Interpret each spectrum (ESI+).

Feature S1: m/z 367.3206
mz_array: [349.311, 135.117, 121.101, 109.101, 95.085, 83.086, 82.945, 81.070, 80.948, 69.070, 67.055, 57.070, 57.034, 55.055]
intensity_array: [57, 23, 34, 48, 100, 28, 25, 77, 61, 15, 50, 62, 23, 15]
assignment: ["C23H41O2+ (H2O lost)", "C10H15+", "C9H13+", "C8H13+", "C7H11+", "C6H11+", null, "C6H9+", null, "C5H9+", "C5H7+", "C4H9+", "C3H5O+", "C4H7+"]
Identity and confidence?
Tentatively the lipid FA 23:2;O (C23H42O3, [M+H]+). Confidence 0.53. Eluted at 2.6 min.

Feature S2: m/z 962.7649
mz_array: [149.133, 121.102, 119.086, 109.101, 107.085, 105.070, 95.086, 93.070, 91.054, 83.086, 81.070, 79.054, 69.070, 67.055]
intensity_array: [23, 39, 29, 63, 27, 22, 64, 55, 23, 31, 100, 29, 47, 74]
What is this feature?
By mass alone: 149.133 C11H17+, 121.102 C9H13+, 119.086 C9H11+, 109.101 C8H13+, 107.085 C8H11+, 105.070 C8H9+, 95.086 C7H11+, 93.070 C7H9+, 91.054 C7H7+, 83.086 C6H11+, 81.070 C6H9+, 79.054 C6H7+, 69.070 C5H9+, 67.055 C5H7+. Eluted at 2.6 min.

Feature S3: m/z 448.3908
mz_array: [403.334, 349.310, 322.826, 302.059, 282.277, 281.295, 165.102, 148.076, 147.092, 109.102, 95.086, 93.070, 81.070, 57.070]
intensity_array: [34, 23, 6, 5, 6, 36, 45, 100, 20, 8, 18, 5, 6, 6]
assignment: ["C25H43N2O2+ (C2H7N lost)", "C23H41O2+ (C4H9N3 lost)", null, null, null, "C18H37N2+ (C9H13NO2 lost)", "C9H13N2O+", "C9H10NO+", "C9H11N2+", "C8H13+", "C7H11+", "C7H9+", "C6H9+", "C4H9+"]
Best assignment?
Ion C27H50N3O2+, likely [M+NH4]+ of C27H46N2O2; structure open. Confidence 0.75. Eluted at 2.7 min.
Ranked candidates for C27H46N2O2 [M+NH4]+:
  CCCCCCCCCCCCCCCCCC(=O)NCCNC(=O)c1ccccc1 (in silico): 0.12
  not listed: 0.88

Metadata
Mass spectrometer: Q Exactive
Study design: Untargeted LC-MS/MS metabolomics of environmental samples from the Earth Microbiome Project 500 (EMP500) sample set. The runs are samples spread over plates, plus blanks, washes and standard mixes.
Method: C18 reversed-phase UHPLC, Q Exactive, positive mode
Run type: blank
Study: EMP 500 Metabolomics
